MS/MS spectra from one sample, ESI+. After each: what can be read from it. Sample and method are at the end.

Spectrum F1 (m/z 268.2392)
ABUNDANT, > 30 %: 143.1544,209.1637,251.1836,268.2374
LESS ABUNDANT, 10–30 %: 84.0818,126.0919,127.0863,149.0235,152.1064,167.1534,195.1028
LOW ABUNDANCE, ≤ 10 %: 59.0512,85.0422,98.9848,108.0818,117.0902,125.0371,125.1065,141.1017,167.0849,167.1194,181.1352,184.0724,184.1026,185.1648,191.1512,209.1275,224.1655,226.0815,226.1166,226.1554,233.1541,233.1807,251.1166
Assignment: Fragments with one fitting formula: 143.1544 C8H19N2+, 126.0919 C7H12NO+, 108.0818 C7H10N+, 84.0818 C5H10N+. Commonly read as 84.0818 (lysine or pipecolate immonium), though other structures fit. No formula scored well. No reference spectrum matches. tR 850 s.

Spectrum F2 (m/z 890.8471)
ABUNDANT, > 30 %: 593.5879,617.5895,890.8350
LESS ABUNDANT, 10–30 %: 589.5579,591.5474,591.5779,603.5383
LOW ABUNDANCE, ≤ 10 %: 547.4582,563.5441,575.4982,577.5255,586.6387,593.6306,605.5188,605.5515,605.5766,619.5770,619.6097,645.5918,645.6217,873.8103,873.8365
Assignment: Tentative composition C57H110NO5+. tR 674 s.

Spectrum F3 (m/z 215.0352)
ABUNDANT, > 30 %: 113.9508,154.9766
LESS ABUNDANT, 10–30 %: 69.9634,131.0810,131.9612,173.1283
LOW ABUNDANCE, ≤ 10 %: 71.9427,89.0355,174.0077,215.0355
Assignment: Likely inorganic or metal-containing ion. Estimated probability 0.80. tR 1031 s.

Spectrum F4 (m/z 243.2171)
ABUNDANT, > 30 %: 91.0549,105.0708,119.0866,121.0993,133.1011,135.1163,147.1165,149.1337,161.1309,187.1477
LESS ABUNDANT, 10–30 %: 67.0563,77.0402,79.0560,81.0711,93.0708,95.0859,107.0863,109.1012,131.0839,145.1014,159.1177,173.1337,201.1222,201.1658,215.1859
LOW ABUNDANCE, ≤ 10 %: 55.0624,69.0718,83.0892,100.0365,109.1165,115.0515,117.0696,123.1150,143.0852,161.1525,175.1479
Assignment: Precursor loses C2H4 to 215.1859. No formula scored well. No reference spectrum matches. tR 657 s.

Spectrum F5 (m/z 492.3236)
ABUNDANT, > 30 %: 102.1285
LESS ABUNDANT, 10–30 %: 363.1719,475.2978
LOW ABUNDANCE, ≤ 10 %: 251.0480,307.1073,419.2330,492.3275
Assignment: Precursor loses NH3 to 475.2978. Ranked ion formulas (unconfirmed): C28H47NO4P+ (95% of fragment height); C30H42N3O3+ (90% of fragment height). Assuming C28H47NO4P+: fragment formulas: 475.2978 C28H44O4P+, 419.2330 C24H36O4P+, 363.1719 C20H28O4P+, 307.1073 C16H20O4P+. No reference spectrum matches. tR 712 s.

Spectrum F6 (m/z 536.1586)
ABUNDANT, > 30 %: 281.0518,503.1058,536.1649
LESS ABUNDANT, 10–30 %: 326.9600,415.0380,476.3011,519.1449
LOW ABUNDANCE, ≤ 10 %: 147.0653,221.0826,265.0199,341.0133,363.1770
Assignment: Likely siloxane background ion. Estimated probability 0.95. tR 995 s.

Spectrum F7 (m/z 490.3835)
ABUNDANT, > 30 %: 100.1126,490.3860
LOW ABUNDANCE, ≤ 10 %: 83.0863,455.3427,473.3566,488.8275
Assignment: Fragments with one fitting formula: 100.1126 C6H14N+, 83.0863 C6H11+. Ranked ion formulas (unconfirmed): C29H52N3OS+ (77% of fragment height). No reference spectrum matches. tR 998 s.

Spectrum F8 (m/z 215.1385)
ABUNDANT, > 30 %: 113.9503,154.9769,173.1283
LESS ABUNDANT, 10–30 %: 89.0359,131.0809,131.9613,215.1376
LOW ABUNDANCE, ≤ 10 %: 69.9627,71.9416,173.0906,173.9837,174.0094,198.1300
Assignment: Precursor loses C2H2O to 173.1283. Tentative composition C10H19N2O3+. This spectrum alone may not be enough to confirm it. Much of the strong signal is not assigned to this ion. tR 691 s.

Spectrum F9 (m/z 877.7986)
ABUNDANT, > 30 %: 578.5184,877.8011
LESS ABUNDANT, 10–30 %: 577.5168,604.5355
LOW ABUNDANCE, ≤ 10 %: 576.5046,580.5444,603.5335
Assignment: No formula scored well. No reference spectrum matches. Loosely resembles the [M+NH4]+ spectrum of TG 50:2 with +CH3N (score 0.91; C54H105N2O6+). tR 770 s.

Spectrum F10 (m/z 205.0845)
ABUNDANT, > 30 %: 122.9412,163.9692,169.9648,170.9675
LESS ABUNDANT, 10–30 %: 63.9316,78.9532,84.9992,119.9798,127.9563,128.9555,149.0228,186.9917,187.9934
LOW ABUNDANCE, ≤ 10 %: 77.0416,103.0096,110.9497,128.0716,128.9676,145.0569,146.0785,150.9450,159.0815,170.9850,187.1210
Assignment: Precursor loses C4H8 to 149.0228. Fragments with one fitting formula: 128.0716 C6H10NO2+. No formula scored well. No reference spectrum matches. tR 709 s.

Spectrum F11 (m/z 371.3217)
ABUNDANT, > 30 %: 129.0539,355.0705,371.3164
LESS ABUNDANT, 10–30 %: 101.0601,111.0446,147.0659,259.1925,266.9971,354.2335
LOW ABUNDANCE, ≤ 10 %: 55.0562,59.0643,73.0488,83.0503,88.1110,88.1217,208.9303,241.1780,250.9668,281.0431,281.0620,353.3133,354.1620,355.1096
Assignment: Fragments with one fitting formula: 111.0446 C6H7O2+, 101.0601 C5H9O2+, 88.1110 C5H14N+. No formula scored well. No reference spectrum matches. tR 903 s.

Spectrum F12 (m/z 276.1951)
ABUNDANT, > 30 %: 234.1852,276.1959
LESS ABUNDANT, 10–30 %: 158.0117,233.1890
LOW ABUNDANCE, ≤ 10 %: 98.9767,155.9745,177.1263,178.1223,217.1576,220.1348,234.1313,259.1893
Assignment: Precursor loses C2H2O to 234.1852, HNCO to 233.1890. Peaks explained: 234.1852 C15H24NO+, 233.1890 C16H25O+, 217.1576 C15H21O+, 177.1263 C12H17O+. Tentative composition C17H26NO2+. Estimated probability 0.67. tR 860 s.

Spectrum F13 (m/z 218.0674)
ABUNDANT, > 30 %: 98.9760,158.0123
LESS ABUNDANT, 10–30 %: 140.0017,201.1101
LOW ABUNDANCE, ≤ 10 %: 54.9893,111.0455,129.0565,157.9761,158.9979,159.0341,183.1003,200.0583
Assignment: Reads as calcium adduct ion (CaC5H17NO4Na+). Estimated probability 0.55. tR 979 s.

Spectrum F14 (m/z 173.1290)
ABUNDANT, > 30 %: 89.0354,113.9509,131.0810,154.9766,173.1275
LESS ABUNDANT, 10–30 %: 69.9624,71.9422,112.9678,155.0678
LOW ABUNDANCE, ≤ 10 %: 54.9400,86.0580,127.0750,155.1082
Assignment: Precursor loses C3H6 to 131.0810. Tentative composition C8H17N2O2+. tR 1057 s.

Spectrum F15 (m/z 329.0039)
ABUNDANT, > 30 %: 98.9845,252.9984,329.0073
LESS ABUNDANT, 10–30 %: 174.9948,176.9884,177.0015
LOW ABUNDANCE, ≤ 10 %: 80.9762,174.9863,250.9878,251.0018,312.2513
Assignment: No formula scored well. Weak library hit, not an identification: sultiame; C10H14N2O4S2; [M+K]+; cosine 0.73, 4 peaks. tR 672 s.

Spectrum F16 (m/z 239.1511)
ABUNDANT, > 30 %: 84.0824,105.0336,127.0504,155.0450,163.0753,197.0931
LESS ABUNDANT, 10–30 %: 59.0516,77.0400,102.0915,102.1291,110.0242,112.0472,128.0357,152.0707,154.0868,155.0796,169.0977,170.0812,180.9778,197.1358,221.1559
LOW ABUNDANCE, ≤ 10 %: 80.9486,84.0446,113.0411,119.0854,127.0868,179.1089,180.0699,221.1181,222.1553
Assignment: Fragments with one fitting formula: 154.0868 C8H12NO2+, 119.0854 C9H11+, 110.0242 C5H4NO2+. No formula scored well. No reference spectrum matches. tR 893 s.

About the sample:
Organism or sample type: Homo sapiens
Material: plasma
Dataset: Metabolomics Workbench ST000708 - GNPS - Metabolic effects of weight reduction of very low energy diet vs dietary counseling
